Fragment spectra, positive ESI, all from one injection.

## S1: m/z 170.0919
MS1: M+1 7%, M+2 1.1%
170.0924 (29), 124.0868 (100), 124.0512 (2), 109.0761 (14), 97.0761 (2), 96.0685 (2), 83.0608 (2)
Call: [M+H]+ of C7H11N3O2, probably 1-Methyl-L-histidine, Cn1cnc(CC(N)C(=O)O)c1. Confidence 0.79. It comes off at 6.7 min. CE 35.
Ranked candidates for C7H11N3O2 [M+H]+: 79% 1-Methyl-L-histidine, Cn1cnc(CC(N)C(=O)O)c1; 4% 3-methylhistidine, Cn1cncc1CC(N)C(=O)O; 17% not listed
Peaks: 109.0761 C6H9N2+ (loss of CH3NO2); 124.0868 C6H10N3+ (loss of CH2O2); 170.0924 C7H12N3O2+ precursor

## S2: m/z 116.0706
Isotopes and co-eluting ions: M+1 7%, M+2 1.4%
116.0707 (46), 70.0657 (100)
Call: Ion formula C5H10NO2+; adduct and structure open. Class: Carboxylic acids and derivatives. This scan alone may not settle the call. Confidence 0.97. It comes off at 6.8 min. CE 35.
Ranked candidates for C5H9NO2 [M+H]+: 29% Proline, O=C(O)C1CCCN1; 4% Allylglycine, C=CCC(N)C(=O)O; 67% not listed
Peaks: 70.0657 C4H8N+ (loss of CH2O2); 116.0707 C5H10NO2+ precursor

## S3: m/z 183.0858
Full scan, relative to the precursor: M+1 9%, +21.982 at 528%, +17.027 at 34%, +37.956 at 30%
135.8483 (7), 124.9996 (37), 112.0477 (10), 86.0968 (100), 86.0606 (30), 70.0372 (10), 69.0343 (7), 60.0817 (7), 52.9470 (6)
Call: Small ions: 86.0606 C4H8NO+, 69.0343 C4H5O+. Formula: undetermined. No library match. It comes off at 6.8 min. CE 35.

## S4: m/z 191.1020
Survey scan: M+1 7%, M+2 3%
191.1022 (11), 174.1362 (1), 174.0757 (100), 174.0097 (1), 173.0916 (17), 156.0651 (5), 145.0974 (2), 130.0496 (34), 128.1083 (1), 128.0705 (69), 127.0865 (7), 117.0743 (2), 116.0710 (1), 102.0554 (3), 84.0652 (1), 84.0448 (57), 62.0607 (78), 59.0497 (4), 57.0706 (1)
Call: Tentatively n5-(2-hydroxyethyl)-l-glutamine, NC(CCC(=O)NCCO)C(=O)O (C7H14N2O4, [M+H]+). Class: Carboxylic acids and derivatives. Confidence 0.65. It comes off at 6.9 min. CE 35.
Ranked candidates for C7H14N2O4 [M+H]+: 65% n5-(2-hydroxyethyl)-l-glutamine, NC(CCC(=O)NCCO)C(=O)O; 12% 2-amino-5-(2-aminoethoxy)-5-oxopentanoic acid, NCCOC(=O)CCC(N)C(=O)O; 23% not listed
Peaks: 59.0497 C3H7O+; 62.0607 C2H8NO+; 84.0448 C4H6NO+; 127.0865 C6H11N2O+ (loss of CH2O2 + H2O); 128.0705 C6H10NO2+ (loss of CH5NO2); 130.0496 C5H8NO3+ (loss of C2H7NO); 156.0651 C7H10NO3+ (loss of H2O + NH3); 173.0916 C7H13N2O3+ (loss of H2O); 174.0757 C7H12NO4+ (loss of NH3); 191.1022 C7H15N2O4+ precursor

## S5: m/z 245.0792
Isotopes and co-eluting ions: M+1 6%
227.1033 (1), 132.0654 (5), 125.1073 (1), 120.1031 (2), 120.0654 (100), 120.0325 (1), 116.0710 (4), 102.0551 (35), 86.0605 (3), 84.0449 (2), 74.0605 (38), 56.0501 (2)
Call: Small ions: 120.0654 C4H10NO3+, 102.0551 C4H8NO2+, 74.0605 C3H8NO+. Tentative formulas, best first: C6H17N2O6S+ 0.32; C8H14N4O3P+ 0.15. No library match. It comes off at 6.9 min. CE 35.

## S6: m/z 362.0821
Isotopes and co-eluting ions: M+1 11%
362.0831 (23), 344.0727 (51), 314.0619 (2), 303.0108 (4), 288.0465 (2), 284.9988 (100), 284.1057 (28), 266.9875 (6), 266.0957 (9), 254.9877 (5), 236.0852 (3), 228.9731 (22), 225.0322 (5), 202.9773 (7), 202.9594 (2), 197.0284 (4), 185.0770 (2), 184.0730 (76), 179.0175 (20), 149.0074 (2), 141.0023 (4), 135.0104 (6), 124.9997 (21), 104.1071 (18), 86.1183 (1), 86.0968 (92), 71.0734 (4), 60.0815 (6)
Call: Losses from the precursor: H2O to 344.0727. Small ions: 104.1071 C5H14NO+, 86.0968 C5H12N+, 60.0815 C3H10N+. Possible markers: 104.1071 (choline). Formula: undetermined. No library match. It comes off at 7.1 min. CE 35.

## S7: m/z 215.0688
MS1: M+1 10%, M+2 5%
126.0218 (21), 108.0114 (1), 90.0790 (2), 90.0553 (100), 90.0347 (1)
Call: Tentative formulas, best first: C5H15N2O5S+ 0.83. If right, neutral C5H14N2O5S, [M+H]+. Under C5H15N2O5S+: peaks explained: 126.0218 C2H8NO3S+, 90.0553 C3H8NO2+. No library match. It comes off at 7.1 min. CE 35.

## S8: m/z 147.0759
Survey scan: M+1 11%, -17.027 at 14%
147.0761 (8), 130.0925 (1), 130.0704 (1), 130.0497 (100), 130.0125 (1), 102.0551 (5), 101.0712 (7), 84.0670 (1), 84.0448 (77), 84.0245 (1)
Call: [M+H]+ of C5H10N2O3, probably Glutamine, NC(=O)CCC(N)C(=O)O. Confidence 0.87. It comes off at 7.2 min. CE 35.
Ranked candidates for C5H10N2O3 [M+H]+: 87% Glutamine, NC(=O)CCC(N)C(=O)O; 13% not listed
Peaks: 84.0448 C4H6NO+ (loss of CH5NO2); 101.0712 C4H9N2O+ (loss of CH2O2); 102.0551 C4H8NO2+ (loss of CH3NO); 130.0497 C5H8NO3+ (loss of NH3); 147.0761 C5H11N2O3+ precursor

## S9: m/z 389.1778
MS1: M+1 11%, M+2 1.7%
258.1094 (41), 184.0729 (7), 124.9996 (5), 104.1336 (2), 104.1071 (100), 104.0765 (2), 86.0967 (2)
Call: Small ions: 104.1071 C5H14NO+. Possible markers: 104.1071 (choline). Tentative formulas, best first: C17H26N4NaO5+ 0.11. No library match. It comes off at 7.2 min. CE 35.

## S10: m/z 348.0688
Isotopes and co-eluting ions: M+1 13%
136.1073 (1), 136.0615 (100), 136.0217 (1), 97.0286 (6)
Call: [M+H]+ of C10H14N5O7P, probably adenosine 5'-monophosphate, Nc1ncnc2c1ncn2C1OC(COP(=O)(O)O)C(O)C1O. Confidence 0.78. It comes off at 7.3 min. CE 35.
Ranked candidates for C10H14N5O7P [M+H]+: 78% adenosine 5'-monophosphate, Nc1ncnc2c1ncn2C1OC(COP(=O)(O)O)C(O)C1O; 4% 2'-Adenylic acid, Nc1ncnc2c1ncn2C1OC(CO)C(O)C1OP(=O)(O)O; 18% not listed
Peaks: 97.0286 C5H5O2+; 136.0615 C5H6N5+ protonated adenine

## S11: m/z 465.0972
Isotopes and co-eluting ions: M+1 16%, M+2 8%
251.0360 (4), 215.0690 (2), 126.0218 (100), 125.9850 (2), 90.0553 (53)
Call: Small ions: 90.0553 C3H8NO2+. Tentative formulas, best first: C13H23N4NaO11P+ 0.57; C19H22N4O6PS+ 0.41. If right, neutral C13H23N4O11P, [M+Na]+. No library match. It comes off at 7.3 min. CE 35.

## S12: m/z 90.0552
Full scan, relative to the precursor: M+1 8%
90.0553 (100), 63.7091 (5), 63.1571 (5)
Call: Ion formula C3H8NO2+; adduct and structure open. Possibly formed in the source. It comes off at 7.4 min. CE 35.

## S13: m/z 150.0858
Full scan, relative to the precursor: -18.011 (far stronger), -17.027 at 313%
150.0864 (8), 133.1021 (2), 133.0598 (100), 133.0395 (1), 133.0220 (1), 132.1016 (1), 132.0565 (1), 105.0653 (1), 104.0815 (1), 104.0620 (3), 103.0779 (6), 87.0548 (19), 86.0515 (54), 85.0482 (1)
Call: Tentative composition C4H12N3O3+. This ion alone may not settle the call. Confidence 0.81. It comes off at 7.4 min. CE 35.
Peaks: 133.0598 C4H9N2O3+ (loss of NH3); 150.0864 C4H12N3O3+ precursor

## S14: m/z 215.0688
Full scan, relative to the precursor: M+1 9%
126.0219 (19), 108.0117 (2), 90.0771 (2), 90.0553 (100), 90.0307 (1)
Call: Tentative formulas, best first: C5H15N2O5S+ 0.68. If right, neutral C5H14N2O5S, [M+H]+. Under C5H15N2O5S+: fragments: 126.0219 C2H8NO3S+, 90.0553 C3H8NO2+. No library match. It comes off at 7.5 min. CE 35.

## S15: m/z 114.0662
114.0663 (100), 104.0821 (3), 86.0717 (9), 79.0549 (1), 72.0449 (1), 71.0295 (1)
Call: Tentatively Creatinine, CN1CC(=O)NC1=N (C4H7N3O, [M+H]+). Confidence 0.53. It comes off at 7.6 min. CE 35.
Ranked candidates: 53% Creatinine, CN1CC(=O)NC1=N as [M+H]+; 12% Creatine, CN(CC(=O)O)C(=N)N as [M+H-H2O]+; 35% not listed
Peaks: 72.0449 C3H6NO+ (loss of CH2N2); 86.0717 C3H8N3+ (loss of CO); 114.0663 C4H8N3O+ precursor

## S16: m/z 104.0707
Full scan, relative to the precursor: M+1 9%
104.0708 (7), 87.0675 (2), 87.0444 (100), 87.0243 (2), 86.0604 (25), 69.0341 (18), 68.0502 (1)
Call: [M+H]+ of C4H9NO2, probably gamma-Aminobutyric acid, NCCCC(=O)O. Confidence 0.75. It comes off at 7.6 min. CE 35.
Ranked candidates for C4H9NO2 [M+H]+: 75% gamma-Aminobutyric acid, NCCCC(=O)O; 25% not listed
Peaks: 69.0341 C4H5O+ (loss of H2O + NH3); 86.0604 C4H8NO+ (loss of H2O); 87.0444 C4H7O2+ (loss of NH3); 104.0708 C4H10NO2+ precursor

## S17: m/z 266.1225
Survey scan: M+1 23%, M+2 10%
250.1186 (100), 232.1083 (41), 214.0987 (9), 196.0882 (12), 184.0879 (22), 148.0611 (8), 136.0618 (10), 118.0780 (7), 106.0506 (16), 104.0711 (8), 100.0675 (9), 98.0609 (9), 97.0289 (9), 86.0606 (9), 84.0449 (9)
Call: Small ions: 106.0506 C3H8NO3+, 104.0711 C4H10NO2+, 98.0609 C5H8NO+, 97.0289 C5H5O2+, 86.0606 C4H8NO+, 84.0449 C4H6NO+. Formula: undetermined. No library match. It comes off at 7.7 min. CE 35.

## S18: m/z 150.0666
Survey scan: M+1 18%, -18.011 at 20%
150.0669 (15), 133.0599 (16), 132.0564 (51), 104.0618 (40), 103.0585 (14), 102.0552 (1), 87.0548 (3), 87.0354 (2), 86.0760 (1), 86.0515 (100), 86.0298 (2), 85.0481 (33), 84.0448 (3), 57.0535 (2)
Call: Ion formula C5H10NO4+; adduct and structure open. What was isolated is the M+2 isotope of that ion. It comes off at 7.7 min. CE 35.

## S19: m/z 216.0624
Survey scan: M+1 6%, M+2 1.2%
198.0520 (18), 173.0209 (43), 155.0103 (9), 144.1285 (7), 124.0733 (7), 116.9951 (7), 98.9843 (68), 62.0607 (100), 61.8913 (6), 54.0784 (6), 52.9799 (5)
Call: [M+H]+ of C5H14NO6P, probably glycerol-3-phosphoethanolamine, NCCOP(=O)(O)OCC(O)CO. Class: Glycerophospholipids. Confidence 0.86. It comes off at 7.8 min. CE 35.
Ranked candidates for C5H14NO6P [M+H]+: 86% glycerol-3-phosphoethanolamine, NCCOP(=O)(O)OCC(O)CO; 14% not listed
Peaks: 62.0607 C2H8NO+; 98.9843 H4O4P+; 155.0103 C3H8O5P+ (loss of C2H7NO); 173.0209 C3H10O6P+ (loss of C2H5N); 198.0520 C5H13NO5P+ (loss of H2O)

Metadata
Source: Mus musculus
Mass spectrometer: Thermo Q Exactive Orbitrap
Sample: time: embryonic day 15; treatment: 13C-glucose infusion of dam for 3 hours; genotype: Akita diabetic dam; material: fetal brain; health: diabetic pregnancy (hyperglycemic); chromatography: HILIC; SeQuant ZIC-HILIC (150 x 2.1mm,5um)
Study: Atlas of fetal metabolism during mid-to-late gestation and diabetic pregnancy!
